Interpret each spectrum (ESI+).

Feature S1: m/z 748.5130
strong (>30%): 573.4885 [C37H65O4+ (loss of C2H10NO6P)] 604.5374 574.4924
medium (5-30%): 603.5333 313.2749 [C19H37O3+] 184.0750 [C5H15NO4P+] 317.2460 507.4030 220.1698 [C14H22NO+] 318.1452 239.2366 [C16H31O+] 605.5427 261.2197 135.1176 [C10H15+]
Annotation?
C39H75NO10P+; most likely C39H74NO10P as [M+H]+. No structure assigned. Class: Glycerophospholipids. Estimated probability 0.78. RT 489 s.

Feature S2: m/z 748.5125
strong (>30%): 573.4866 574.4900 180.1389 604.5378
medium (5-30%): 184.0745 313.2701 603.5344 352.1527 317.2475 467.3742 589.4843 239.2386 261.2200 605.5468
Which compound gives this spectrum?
Ion formula probably C39H75NO10P+. RT 490 s.

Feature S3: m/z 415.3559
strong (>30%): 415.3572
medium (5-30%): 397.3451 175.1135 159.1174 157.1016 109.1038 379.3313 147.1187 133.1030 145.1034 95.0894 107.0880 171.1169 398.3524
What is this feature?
Ion formula C28H47O2+; adduct and structure open. This scan alone may not settle the call. RT 502 s.

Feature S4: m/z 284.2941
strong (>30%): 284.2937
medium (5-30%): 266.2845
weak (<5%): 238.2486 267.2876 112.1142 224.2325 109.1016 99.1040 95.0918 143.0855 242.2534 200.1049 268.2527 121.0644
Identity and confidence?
Losses from the precursor: H2O to 266.2845. Candidate ion formulas, none certain: C18H38NO+ 0.88. Top candidate: [M+H]+ of C18H37NO. Under C18H38NO+: peaks explained: 266.2845 C18H36N+, 109.1016 C8H13+. RT 506 s.

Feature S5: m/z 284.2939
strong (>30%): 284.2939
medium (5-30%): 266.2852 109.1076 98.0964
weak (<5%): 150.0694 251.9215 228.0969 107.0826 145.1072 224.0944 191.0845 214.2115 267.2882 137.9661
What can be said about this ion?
Losses from the precursor: H2O to 266.2852. Candidate ion formulas, none certain: C18H38NO+ 0.64. Top candidate: [M+H]+ of C18H37NO. Under C18H38NO+: fragments: 266.2852 C18H36N+, 98.0964 C6H12N+. RT 507 s.

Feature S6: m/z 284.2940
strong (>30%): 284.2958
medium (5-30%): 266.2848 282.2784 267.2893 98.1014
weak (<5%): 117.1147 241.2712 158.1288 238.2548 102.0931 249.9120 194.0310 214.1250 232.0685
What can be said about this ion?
C18H38NO+; most likely C18H37NO as [M+H]+. No structure assigned. RT 511 s.

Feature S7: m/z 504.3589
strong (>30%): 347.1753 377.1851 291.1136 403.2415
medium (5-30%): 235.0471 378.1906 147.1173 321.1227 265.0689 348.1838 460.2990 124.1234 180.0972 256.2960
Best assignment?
Ion formula probably C30H51NO3P+. RT 512 s.

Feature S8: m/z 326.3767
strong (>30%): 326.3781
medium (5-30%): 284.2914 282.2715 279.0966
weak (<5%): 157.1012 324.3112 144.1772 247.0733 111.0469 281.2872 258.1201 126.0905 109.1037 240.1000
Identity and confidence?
Ion formula probably C22H48N+. This scan alone may not settle the call. RT 515 s.

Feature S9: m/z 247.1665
strong (>30%): 124.0885 [C6H10N3+ (loss of C6H9N3)] 148.0908
medium (5-30%): 165.1147 [C8H13N4+ (loss of C4H6N2)] 107.0593 125.0909 190.1128 219.1163 187.0418 147.1261 231.1138
What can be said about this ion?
Ion formula C12H19N6+; adduct and structure open. This scan alone may not settle the call. Estimated probability 0.97. RT 517 s.

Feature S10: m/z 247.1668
strong (>30%): 124.0883 [C6H10N3+ (loss of C6H9N3)]
medium (5-30%): 148.0900 165.1140 [C8H13N4+ (loss of C4H6N2)] 165.0909 187.0482 119.0900 205.1118 121.0277 185.0807 229.1796 189.1176 134.0379
What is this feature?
Ion formula probably C12H19N6+. This scan alone may not settle the call. Estimated probability 0.86. RT 526 s.

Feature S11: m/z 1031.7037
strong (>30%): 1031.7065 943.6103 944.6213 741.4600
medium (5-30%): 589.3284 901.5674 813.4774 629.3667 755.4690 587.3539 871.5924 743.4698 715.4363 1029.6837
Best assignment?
Ion formula probably C61H101NaO9P+. This ion alone may not settle the call. RT 531 s.

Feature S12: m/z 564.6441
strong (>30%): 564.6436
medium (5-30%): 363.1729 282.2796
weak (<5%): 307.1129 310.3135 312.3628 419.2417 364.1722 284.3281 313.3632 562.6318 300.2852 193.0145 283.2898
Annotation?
Ion formula probably C39H82N+. This scan alone may not settle the call. RT 531 s.

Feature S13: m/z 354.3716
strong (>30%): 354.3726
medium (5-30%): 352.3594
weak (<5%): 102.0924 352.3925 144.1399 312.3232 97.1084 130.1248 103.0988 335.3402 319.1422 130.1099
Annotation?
Ion formula probably C23H48NO+. RT 546 s.

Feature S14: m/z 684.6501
strong (>30%): 282.2795 [C18H36NO+] 264.2691 [C18H34N+] 666.6415 [C42H84NO4+ (loss of H2O)] 300.2910 [C18H38NO2+]
medium (5-30%): 667.6380 265.2552 [C18H33O+] 283.2839 252.2676 648.6212 270.2831 301.2849 254.2842 [C17H36N+] 247.2415 649.6248
What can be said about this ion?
Tentatively the lipid Cer 42:0;O4 (C42H85NO5, [M+H]+). Estimated probability 0.52. RT 548 s.

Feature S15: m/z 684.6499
strong (>30%): 282.2787 [C18H36NO+] 300.2885 264.2675
medium (5-30%): 666.6392 [C42H84NO4+ (loss of H2O)] 283.2814 265.2537 [C18H33O+] 667.6423 648.6290 [C42H82NO3+ (loss of 2 H2O)] 252.2686 [C17H34N+] 301.2915 384.3812
weak (<5%): 318.3008 [C18H40NO3+] 649.6386 270.2766
Identity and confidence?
Tentatively the lipid Cer 42:0;O4 (C42H85NO5, [M+H]+). Estimated probability 0.53. RT 551 s.

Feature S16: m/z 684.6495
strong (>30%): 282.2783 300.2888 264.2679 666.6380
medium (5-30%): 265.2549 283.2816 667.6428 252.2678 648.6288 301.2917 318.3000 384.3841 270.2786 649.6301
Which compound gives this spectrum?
Ion formula C42H86NO5+; adduct and structure open. This scan alone may not settle the call. RT 554 s.

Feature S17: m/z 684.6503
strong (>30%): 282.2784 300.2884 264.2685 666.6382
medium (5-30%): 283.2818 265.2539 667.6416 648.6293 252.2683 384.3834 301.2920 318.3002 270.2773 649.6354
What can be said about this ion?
Ion formula C42H86NO5+; adduct and structure open. This scan alone may not settle the call. RT 555 s.

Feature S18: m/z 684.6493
strong (>30%): 282.2785 300.2895 [C18H38NO2+] 264.2688 [C18H34N+] 666.6403 [C42H84NO4+ (loss of H2O)]
medium (5-30%): 265.2537 [C18H33O+] 283.2809 667.6422 252.2685 [C17H34N+] 648.6297 [C42H82NO3+ (loss of 2 H2O)] 301.2936 318.2992 384.3822 649.6304 270.2777
What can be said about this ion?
Ion formula C42H86NO5+; adduct and structure open. This scan alone may not settle the call. Estimated probability 0.96. RT 556 s.

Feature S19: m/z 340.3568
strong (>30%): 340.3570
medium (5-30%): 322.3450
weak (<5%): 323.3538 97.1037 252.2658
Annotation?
Ion formula C22H46NO+; adduct and structure open. This scan alone may not settle the call. RT 563 s.

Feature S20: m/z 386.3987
strong (>30%): 300.3258 [C19H42NO+ (loss of C5H10O)] 282.3158 [C19H40N+ (loss of C5H12O2)] 284.3304 368.3864
medium (5-30%): 285.3345 338.3778 [C23H48N+ (loss of CH4O2)] 301.3342 283.3199 369.3973 384.4134 339.3789 328.3588 [C21H46NO+ (loss of C3H6O)] 240.9021
weak (<5%): 323.3373
What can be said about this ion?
Ion formula probably C24H52NO2+. This ion alone may not settle the call. Estimated probability 0.61. RT 565 s.

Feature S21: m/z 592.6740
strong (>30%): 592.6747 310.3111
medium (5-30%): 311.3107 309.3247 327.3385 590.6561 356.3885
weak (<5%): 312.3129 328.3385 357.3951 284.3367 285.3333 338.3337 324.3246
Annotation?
Ion formula probably C41H86N+. RT 567 s.

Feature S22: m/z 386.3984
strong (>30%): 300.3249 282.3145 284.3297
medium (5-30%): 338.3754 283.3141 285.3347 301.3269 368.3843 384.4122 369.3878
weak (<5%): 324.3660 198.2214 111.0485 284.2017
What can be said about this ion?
Ion formula probably C24H52NO2+. This ion alone may not settle the call. RT 567 s.

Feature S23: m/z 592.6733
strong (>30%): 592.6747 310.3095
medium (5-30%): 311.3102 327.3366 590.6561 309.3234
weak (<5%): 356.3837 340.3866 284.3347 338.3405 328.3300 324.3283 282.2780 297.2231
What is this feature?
Ion formula probably C41H86N+. RT 569 s.

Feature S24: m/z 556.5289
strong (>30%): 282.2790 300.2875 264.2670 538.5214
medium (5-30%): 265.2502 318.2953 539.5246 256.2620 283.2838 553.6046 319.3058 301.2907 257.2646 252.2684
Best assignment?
Ion formula C34H70NO4+; adduct and structure open. This scan alone may not settle the call. RT 570 s.

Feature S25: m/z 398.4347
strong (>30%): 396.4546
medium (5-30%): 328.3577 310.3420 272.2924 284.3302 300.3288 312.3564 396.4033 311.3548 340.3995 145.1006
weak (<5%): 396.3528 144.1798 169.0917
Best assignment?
Ion formula probably C26H56NO+. This scan alone may not settle the call. Some main peaks are unassigned, so the spectrum may be mixed. RT 571 s.

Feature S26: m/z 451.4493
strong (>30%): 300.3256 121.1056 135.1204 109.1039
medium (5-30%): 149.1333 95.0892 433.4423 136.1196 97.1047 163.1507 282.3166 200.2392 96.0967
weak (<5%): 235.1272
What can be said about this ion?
Ion formula probably C30H59O2+. This scan alone may not settle the call. Some main peaks are unassigned, so the spectrum may be mixed. RT 576 s.

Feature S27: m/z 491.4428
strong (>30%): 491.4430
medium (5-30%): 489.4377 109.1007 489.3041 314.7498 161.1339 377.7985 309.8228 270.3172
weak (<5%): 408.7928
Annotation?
Ion formula probably C30H60NaO3+. This scan alone may not settle the call. RT 579 s.

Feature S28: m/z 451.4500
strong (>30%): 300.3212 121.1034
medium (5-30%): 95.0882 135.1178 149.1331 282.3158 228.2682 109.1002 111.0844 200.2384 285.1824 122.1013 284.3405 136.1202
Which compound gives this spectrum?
Ion formula probably C30H59O2+. This scan alone may not settle the call. Some main peaks are unassigned, so the spectrum may be mixed. RT 579 s.

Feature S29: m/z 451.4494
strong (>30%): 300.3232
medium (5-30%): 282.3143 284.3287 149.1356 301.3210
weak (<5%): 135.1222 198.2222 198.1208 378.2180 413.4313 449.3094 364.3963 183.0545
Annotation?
Ion formula probably C30H59O2+. This scan alone may not settle the call. Some main peaks are unassigned, so the spectrum may be mixed. RT 582 s.

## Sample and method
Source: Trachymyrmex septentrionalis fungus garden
MS platform: maXis
Study design: Fungus gardens of the fungus-growing ant Trachymyrmex septentrionalis were treated with Trichoderma sp. JKS1884 or PBS control or left untreated (dry), with or without ants. Fungus garden and ant extracts were sampled at day 0, 2 and 4 to follow metabolite changes during colonization.
Time: day 2
Treatment: Trichoderma sp. JKS1884
Extract: dichloromethane:methanol 2:1
Material: fungus garden
Project: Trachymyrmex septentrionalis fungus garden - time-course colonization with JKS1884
